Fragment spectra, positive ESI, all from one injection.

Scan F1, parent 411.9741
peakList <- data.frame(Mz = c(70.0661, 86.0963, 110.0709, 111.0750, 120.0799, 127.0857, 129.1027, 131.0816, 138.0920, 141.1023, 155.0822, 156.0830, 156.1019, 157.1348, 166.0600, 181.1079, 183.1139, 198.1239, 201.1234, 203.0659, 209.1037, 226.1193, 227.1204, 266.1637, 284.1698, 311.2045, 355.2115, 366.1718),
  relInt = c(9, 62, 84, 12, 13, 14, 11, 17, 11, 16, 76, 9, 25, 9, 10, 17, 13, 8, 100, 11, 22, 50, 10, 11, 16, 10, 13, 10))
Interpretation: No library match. No formula scored well. Fragments with one fitting formula: 156.1019 C8H14NO2+, 110.0709 C5H8N3+, 86.0963 C5H12N+. Possible markers: 110.0709 (histidine immonium), 86.0963 (leucine or isoleucine immonium). Elutes at 3.7 min.

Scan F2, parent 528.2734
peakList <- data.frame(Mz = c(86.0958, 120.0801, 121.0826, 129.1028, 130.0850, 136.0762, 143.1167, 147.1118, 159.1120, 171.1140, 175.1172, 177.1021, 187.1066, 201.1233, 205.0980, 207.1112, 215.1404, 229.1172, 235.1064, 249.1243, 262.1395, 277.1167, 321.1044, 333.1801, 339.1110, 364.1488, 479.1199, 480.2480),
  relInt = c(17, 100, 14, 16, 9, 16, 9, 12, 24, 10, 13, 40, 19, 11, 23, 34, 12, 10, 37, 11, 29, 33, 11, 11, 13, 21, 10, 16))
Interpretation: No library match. No formula scored well. Fragments with one fitting formula: 86.0958 C5H12N+. Possible markers: 86.0958 (leucine or isoleucine immonium). Elutes at 3.7 min.

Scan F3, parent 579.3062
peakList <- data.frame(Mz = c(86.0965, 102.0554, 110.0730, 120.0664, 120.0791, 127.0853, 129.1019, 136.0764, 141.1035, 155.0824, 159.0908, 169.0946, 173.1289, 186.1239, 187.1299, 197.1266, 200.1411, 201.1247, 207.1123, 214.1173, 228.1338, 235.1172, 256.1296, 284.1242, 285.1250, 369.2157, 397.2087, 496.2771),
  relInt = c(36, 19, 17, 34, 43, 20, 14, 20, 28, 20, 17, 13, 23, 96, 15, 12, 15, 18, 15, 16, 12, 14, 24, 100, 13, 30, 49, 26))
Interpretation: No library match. No formula scored well. Fragments with one fitting formula: 159.0908 C10H11N2+, 102.0554 C4H8NO2+, 86.0965 C5H12N+. Possible markers: 159.0908 (tryptophan immonium), 86.0965 (leucine or isoleucine immonium). Elutes at 3.8 min.

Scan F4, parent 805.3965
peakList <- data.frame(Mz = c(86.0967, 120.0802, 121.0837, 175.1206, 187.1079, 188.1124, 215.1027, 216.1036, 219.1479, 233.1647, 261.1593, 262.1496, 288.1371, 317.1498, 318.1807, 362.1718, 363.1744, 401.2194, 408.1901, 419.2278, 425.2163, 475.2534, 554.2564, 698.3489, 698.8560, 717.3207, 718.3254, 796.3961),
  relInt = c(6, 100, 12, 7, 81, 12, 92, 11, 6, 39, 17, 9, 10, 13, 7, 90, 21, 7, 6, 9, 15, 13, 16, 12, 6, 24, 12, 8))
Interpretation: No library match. No formula scored well. Fragments with one fitting formula: 86.0967 C5H12N+. Elutes at 4.3 min.

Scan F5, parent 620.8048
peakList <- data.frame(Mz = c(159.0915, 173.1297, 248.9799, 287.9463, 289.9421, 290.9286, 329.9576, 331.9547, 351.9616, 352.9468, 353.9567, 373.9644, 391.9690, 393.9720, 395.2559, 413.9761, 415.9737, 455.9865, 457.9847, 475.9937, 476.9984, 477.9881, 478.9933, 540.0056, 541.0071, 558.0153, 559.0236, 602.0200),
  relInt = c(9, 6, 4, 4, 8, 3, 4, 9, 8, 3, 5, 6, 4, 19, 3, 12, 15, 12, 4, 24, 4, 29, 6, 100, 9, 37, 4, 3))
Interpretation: Likely inorganic or metal-containing ion. Estimated probability 0.80. Elutes at 4.3 min.

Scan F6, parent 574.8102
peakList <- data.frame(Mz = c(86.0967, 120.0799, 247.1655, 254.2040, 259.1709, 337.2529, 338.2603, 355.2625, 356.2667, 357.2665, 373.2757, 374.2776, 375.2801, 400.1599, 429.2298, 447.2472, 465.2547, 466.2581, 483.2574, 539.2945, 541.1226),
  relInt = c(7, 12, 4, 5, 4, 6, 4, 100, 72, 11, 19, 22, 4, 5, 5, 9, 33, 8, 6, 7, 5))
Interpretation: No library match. No formula scored well. Fragments with one fitting formula: 86.0967 C5H12N+. Elutes at 4.8 min.

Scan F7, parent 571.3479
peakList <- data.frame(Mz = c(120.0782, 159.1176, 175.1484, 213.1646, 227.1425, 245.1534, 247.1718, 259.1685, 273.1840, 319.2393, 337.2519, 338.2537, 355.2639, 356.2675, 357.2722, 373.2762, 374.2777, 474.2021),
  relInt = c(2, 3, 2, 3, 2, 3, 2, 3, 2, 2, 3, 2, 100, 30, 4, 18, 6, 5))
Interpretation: Composition C30H51O10+; not identified further. Much of the strong signal is not assigned to this ion. Elutes at 4.8 min.

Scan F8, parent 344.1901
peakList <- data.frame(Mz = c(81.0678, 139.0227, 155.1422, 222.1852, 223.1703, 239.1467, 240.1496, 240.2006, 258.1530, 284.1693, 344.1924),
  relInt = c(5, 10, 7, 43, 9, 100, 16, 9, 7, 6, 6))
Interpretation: Main product ions: 239.1467 C14H23OS+, 222.1852 C14H24NO+, 155.1422 C10H19O+. Ion formula probably C17H30NO4S+. Estimated probability 0.57. Elutes at 5.1 min.

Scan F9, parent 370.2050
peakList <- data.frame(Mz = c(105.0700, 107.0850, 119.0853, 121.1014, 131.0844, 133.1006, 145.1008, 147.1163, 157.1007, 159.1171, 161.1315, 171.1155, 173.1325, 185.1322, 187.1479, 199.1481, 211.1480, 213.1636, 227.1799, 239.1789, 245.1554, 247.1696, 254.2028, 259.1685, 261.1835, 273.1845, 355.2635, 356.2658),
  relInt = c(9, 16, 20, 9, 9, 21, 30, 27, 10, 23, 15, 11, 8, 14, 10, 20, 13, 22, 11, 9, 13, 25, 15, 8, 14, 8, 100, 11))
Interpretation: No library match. No formula scored well. Fragments with one fitting formula: 159.1171 C12H15+, 147.1163 C11H15+, 145.1008 C11H13+. Elutes at 5.2 min.

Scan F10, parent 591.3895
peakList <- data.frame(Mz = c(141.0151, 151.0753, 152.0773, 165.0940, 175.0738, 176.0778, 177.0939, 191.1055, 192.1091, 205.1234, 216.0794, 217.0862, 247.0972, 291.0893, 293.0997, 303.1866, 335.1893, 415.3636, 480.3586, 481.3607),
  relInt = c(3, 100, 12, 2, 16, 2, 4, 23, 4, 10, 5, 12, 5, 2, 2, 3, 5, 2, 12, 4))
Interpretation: Ion formula probably C34H55O8+. This ion alone may not settle the call. Estimated probability 0.73. Elutes at 7.2 min.

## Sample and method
Organism: Mus musculus
Instrument: impact
Method: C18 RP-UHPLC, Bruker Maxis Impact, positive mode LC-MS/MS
